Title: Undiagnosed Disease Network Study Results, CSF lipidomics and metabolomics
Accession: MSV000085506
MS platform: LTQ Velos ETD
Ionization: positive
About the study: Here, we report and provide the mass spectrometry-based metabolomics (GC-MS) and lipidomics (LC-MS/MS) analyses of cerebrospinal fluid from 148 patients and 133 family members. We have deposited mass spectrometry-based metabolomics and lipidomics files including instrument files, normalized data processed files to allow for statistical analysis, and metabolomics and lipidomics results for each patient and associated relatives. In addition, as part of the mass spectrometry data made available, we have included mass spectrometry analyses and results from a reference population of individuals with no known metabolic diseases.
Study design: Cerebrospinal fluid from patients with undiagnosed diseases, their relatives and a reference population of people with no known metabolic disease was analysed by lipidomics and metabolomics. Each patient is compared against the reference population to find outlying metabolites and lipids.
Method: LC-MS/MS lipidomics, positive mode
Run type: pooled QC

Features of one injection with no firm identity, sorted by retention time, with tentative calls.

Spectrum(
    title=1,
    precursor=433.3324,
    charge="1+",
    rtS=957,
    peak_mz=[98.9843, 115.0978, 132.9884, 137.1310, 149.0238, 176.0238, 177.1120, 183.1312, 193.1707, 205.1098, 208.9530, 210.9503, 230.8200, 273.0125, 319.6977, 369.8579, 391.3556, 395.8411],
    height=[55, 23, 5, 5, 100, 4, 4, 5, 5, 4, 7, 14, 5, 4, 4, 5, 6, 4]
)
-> Best ion formula, uncertain: C27H45O4+.
Ranked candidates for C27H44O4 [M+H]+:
  0.16 2-O-decyl 1-O-nonyl benzene-1,2-dicarboxylate, CCCCCCCCCCOC(=O)c1ccccc1C(=O)OCCCCCCCCC
  0.84 something else

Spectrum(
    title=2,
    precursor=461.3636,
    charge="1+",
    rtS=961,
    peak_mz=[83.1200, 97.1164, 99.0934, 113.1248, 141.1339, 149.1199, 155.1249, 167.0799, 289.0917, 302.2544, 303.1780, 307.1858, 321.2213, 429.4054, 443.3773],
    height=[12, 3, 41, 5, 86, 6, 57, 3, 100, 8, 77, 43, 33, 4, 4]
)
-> Ion formula C29H49O4+; adduct and structure open. This scan alone may not settle the call. Much of the strong signal is not assigned to this ion.

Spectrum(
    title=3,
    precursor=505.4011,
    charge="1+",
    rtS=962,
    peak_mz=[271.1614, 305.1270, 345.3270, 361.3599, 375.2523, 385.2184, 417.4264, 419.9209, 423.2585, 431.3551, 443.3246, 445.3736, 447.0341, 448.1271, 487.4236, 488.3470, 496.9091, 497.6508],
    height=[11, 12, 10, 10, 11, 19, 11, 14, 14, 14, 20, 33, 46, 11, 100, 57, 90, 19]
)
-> Best ion formula, uncertain: C30H53N2O4+. This scan alone may not settle the call.

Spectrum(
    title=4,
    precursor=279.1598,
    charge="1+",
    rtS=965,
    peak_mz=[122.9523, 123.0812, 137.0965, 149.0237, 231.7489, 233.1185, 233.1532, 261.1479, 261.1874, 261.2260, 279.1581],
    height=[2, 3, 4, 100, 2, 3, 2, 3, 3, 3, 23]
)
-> Likely formula C16H22O4 ([M+H]+, ion C16H23O4+).
Ranked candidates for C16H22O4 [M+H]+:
  0.30 Dibutyl phthalate, CCCCOC(=O)c1ccccc1C(=O)OCCCC
  0.17 MEHP, CCCCC(CC)COC(=O)c1ccccc1C(=O)O
  0.13 Diisobutyl phthalate, CC(C)COC(=O)c1ccccc1C(=O)OCC(C)C
  0.06 Octyl hydrogen phthalate, CCCCCCCCOC(=O)c1ccccc1C(=O)O
  0.34 something else

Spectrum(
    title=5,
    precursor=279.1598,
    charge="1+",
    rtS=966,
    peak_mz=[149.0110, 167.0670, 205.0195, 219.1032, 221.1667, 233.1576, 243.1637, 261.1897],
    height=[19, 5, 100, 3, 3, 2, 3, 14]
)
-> Best ion formula, uncertain: C16H23O4+. This scan alone may not settle the call. Much of the strong signal is not assigned to this ion.

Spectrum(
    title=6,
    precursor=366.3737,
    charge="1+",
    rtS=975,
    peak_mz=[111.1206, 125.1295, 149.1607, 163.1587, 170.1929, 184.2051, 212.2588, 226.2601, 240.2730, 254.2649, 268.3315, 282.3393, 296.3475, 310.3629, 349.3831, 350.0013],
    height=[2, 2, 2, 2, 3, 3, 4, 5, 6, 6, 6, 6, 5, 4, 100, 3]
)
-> Best ion formula, uncertain: C24H48NO+. This scan alone may not settle the call. Much of the strong signal is not assigned to this ion.

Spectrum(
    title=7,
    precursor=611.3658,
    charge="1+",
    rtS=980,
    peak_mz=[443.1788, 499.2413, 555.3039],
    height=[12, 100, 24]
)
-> Best ion formula, uncertain: C40H52O3P+. Class: Benzene and substituted derivatives.
Ranked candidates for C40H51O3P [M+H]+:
  0.10 CC(C)(C)c1ccc(OP(Oc2ccc(-c3ccccc3)cc2)Oc2ccc(C(C)(C)C)cc2C(C)(C)C)c(C(C)(C)C)c1 (in silico)
  0.90 something else

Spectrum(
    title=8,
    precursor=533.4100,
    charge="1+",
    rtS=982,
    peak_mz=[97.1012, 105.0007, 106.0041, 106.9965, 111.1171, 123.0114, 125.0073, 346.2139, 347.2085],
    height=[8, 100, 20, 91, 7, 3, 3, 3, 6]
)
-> Small ions: 111.1171 C8H15+, 97.1012 C7H13+.

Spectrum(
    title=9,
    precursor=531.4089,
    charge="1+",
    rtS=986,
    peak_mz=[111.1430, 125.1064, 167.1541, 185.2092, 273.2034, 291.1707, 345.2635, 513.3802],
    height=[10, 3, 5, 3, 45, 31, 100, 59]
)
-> Best ion formula, uncertain: C30H59O5S+. This scan alone may not settle the call.

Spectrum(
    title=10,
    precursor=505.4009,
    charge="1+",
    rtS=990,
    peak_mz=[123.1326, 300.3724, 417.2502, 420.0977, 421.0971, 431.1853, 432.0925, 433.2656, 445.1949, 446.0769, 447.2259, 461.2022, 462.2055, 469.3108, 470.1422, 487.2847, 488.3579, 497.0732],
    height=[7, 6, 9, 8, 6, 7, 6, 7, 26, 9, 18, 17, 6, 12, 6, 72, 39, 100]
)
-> Best ion formula, uncertain: C30H53N2O4+. This scan alone may not settle the call.

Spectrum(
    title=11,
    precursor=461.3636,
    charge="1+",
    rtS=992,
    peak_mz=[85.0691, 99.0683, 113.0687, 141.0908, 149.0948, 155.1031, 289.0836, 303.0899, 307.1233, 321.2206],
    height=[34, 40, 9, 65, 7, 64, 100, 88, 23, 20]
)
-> Ion formula C29H49O4+; adduct and structure open. This scan alone may not settle the call. Much of the strong signal is not assigned to this ion.

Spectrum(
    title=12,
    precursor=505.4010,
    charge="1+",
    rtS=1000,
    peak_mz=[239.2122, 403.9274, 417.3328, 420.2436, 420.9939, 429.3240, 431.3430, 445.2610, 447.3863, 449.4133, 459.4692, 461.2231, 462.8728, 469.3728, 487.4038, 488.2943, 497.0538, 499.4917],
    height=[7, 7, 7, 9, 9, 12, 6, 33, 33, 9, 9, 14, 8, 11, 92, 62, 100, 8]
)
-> Best ion formula, uncertain: C30H53N2O4+. This scan alone may not settle the call.

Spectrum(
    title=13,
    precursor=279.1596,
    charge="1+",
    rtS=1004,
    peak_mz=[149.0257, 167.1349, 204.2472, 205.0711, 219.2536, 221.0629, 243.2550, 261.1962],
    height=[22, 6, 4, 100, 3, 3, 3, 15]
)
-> Ion formula C16H23O4+; adduct and structure open. This scan alone may not settle the call. Much of the strong signal is not assigned to this ion.

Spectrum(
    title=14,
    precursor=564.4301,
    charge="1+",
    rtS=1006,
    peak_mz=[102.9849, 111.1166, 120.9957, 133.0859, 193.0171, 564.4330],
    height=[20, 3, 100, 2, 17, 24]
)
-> Likely formula C30H58O6S ([M+NH4]+, ion C30H62NO6S+).
Ranked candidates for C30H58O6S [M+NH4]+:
  0.46 Propanoic acid, 3,3'-sulfonylbis-, didodecyl ester, CCCCCCCCCCCCOC(=O)CCS(=O)(=O)CCC(=O)OCCCCCCCCCCCC
  0.54 something else

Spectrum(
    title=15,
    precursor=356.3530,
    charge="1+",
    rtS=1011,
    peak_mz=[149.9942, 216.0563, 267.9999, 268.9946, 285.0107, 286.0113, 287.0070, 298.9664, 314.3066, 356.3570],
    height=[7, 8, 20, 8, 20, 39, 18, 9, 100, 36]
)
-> Best ion formula, uncertain: C22H46NO2+.

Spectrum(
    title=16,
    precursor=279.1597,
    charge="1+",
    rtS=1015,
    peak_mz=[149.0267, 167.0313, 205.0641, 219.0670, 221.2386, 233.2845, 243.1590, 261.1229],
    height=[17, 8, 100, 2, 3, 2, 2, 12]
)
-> Best ion formula, uncertain: C16H23O4+. Much of the strong signal is not assigned to this ion.

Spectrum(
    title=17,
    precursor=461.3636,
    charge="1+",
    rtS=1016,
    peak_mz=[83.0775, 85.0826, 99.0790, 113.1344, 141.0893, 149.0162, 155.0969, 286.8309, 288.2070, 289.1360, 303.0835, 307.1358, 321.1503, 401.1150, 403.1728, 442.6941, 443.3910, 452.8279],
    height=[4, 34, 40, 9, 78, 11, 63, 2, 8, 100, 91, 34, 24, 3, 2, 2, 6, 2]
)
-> Best ion formula, uncertain: C29H49O4+. This scan alone may not settle the call. Much of the strong signal is not assigned to this ion.

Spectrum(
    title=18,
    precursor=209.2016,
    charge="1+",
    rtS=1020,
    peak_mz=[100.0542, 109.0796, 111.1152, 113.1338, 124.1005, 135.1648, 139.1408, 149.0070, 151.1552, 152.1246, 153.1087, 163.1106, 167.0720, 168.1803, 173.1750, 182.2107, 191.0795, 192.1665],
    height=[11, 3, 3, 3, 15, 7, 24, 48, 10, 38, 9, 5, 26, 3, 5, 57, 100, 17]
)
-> Ion formula C13H25N2+; adduct and structure open. This scan alone may not settle the call.

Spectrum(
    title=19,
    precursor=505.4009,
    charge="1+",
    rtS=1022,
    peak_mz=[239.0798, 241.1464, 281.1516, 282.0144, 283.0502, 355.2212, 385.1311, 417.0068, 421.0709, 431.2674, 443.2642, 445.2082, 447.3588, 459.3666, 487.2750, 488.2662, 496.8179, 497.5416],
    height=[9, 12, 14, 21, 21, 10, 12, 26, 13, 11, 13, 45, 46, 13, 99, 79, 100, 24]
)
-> Best ion formula, uncertain: C30H53N2O4+. This scan alone may not settle the call.

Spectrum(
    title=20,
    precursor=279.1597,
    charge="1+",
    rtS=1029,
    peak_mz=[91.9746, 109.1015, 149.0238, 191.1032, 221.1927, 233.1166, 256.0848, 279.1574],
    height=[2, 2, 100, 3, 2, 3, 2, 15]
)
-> [M+H]+ of C16H22O4; a weak lead is Dibutyl phthalate, CCCCOC(=O)c1ccccc1C(=O)OCCCC or something close to it.
Ranked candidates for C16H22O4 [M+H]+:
  0.51 Dibutyl phthalate, CCCCOC(=O)c1ccccc1C(=O)OCCCC
  0.07 Diisobutyl phthalate, CC(C)COC(=O)c1ccccc1C(=O)OCC(C)C
  0.05 MEHP, CCCCC(CC)COC(=O)c1ccccc1C(=O)O
  0.37 something else

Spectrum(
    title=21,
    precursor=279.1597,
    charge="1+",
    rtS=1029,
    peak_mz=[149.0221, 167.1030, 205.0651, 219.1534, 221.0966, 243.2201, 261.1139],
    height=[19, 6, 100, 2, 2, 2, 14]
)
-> Ion formula C16H23O4+; adduct and structure open. This scan alone may not settle the call. Much of the strong signal is not assigned to this ion.

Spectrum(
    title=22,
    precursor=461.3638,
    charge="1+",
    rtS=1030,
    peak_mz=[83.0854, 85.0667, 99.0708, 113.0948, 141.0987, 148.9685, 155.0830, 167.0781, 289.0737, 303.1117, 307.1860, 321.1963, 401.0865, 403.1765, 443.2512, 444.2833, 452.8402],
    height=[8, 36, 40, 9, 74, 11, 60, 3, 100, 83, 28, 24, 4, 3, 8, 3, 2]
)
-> Best ion formula, uncertain: C29H49O4+. This scan alone may not settle the call. Much of the strong signal is not assigned to this ion.

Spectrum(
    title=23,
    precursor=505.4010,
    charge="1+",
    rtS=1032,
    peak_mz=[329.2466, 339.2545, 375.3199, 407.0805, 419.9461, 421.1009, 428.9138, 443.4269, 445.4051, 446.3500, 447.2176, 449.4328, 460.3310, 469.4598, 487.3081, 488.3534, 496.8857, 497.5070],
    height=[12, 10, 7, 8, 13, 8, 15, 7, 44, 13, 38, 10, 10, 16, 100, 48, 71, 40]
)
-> Best ion formula, uncertain: C30H53N2O4+. This scan alone may not settle the call.

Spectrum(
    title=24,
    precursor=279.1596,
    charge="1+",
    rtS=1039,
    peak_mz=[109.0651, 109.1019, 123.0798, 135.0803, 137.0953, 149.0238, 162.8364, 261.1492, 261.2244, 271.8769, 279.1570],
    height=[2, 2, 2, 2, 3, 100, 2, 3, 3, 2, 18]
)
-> [M+H]+ of C16H22O4; a weak lead is Dibutyl phthalate, CCCCOC(=O)c1ccccc1C(=O)OCCCC or something close to it. Class: Benzene and substituted derivatives.
Ranked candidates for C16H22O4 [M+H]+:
  0.50 Dibutyl phthalate, CCCCOC(=O)c1ccccc1C(=O)OCCCC
  0.07 Diisobutyl phthalate, CC(C)COC(=O)c1ccccc1C(=O)OCC(C)C
  0.05 MEHP, CCCCC(CC)COC(=O)c1ccccc1C(=O)O
  0.38 something else

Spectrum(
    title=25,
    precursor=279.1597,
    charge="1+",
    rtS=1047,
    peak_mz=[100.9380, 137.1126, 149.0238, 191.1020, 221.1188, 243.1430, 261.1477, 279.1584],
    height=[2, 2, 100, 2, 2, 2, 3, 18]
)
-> Likely formula C16H22O4 ([M+H]+, ion C16H23O4+). Class: Benzene and substituted derivatives.
Ranked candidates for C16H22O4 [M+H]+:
  0.30 Dibutyl phthalate, CCCCOC(=O)c1ccccc1C(=O)OCCCC
  0.17 MEHP, CCCCC(CC)COC(=O)c1ccccc1C(=O)O
  0.13 Diisobutyl phthalate, CC(C)COC(=O)c1ccccc1C(=O)OCC(C)C
  0.06 Octyl hydrogen phthalate, CCCCCCCCOC(=O)c1ccccc1C(=O)O
  0.34 something else
